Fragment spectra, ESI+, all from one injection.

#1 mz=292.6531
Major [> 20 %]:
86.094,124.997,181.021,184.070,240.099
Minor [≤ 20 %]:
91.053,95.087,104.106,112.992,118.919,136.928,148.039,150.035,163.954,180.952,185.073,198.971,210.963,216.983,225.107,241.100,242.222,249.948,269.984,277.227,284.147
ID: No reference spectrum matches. Formula: undetermined. Fragments with one fitting formula: 86.094 C5H12N+. Retention time: 448 s.

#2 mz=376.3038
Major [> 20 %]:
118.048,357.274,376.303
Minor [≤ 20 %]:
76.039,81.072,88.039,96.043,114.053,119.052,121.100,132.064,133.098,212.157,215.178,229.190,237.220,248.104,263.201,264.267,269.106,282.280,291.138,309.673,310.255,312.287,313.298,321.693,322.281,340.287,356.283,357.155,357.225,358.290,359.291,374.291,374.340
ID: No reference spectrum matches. Formula: undetermined. Neutral losses: H2O to 358.290, CH2O2 + H2O to 312.287. Fragments with one fitting formula: 132.064 C5H10NO3+, 118.048 C4H8NO3+, 88.039 C3H6NO2+, 76.039 C2H6NO2+. Retention time: 411 s.

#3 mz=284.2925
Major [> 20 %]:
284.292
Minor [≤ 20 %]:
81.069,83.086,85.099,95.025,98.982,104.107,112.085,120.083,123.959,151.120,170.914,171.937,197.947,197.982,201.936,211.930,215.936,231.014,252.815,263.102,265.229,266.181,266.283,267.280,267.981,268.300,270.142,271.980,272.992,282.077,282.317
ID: Composition C18H38NO+; not identified further. Retention time: 477 s.

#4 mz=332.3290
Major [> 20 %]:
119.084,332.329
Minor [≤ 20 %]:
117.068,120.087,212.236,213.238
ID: [M]+ of C23H42N; probably dodecyl-[(4-ethylphenyl)methyl]-dimethylazanium, CCCCCCCCCCCC[N+](C)(C)Cc1ccc(CC)cc1 or a near isomer. Class: Benzene and substituted derivatives. (p = 0.72). Retention time: 448 s.
Assigned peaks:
  332.329 C23H42N+ precursor
  212.236 C14H30N+
  119.084 C9H11+
  117.068 C9H9+
Chance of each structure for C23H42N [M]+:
  dodecyl-[(4-ethylphenyl)methyl]-dimethylazanium, CCCCCCCCCCCC[N+](C)(C)Cc1ccc(CC)cc1: 0.72
  other: 0.28

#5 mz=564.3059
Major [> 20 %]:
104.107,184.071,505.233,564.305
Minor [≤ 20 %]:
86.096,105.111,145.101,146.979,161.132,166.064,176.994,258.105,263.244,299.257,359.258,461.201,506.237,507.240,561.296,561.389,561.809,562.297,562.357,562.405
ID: A weak lead: LPC 20:5, C28H48NO7P, [M+Na]+. (p = 0.70). Retention time: 413 s.
Assigned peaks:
  564.305 C28H48NNaO7P+ precursor
  505.233 C25H39NaO7P+ loss of C3H9N
  461.201 C23H35NaO6P+
  146.979 C2H5NaO4P+
  104.107 C5H14NO+
  86.096 C5H12N+

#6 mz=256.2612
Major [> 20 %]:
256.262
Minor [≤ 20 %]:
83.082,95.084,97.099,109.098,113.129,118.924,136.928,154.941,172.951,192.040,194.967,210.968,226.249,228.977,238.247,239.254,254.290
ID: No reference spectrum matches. Formula: undetermined. Neutral losses: CH2O to 226.249. Fragments with one fitting formula: 97.099 C7H13+. Retention time: 426 s.

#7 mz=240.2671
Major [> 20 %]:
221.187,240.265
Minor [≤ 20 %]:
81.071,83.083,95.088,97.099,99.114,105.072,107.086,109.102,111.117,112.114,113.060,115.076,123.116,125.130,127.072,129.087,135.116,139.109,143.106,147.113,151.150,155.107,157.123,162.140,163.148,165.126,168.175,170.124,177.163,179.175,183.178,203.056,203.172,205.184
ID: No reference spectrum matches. Formula: undetermined. Fragments with one fitting formula: 125.130 C9H17+, 111.117 C8H15+, 97.099 C7H13+, 83.083 C6H11+. Retention time: 489 s.

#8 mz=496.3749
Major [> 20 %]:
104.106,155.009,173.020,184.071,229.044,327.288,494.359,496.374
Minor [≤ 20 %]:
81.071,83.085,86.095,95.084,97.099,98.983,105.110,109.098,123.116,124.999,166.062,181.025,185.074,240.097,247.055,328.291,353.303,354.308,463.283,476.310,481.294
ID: Composition C25H55NO6P+; not identified further. This scan alone may not settle the call. (p = 0.91). Retention time: 496 s.
Assigned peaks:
  496.374 C25H55NO6P+ precursor
  353.303 C22H41O3+
  327.288 C20H39O3+
  184.071 C5H15NO4P+
  166.062 C5H13NO3P+
  155.009 C3H8O5P+
  124.999 C2H6O4P+
  104.106 C5H14NO+
  98.983 H4O4P+
  95.084 C7H11+
  86.095 C5H12N+
  83.085 C6H11+
  81.071 C6H9+

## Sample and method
Organism: Mus musculus
MS platform: maXis
Preparation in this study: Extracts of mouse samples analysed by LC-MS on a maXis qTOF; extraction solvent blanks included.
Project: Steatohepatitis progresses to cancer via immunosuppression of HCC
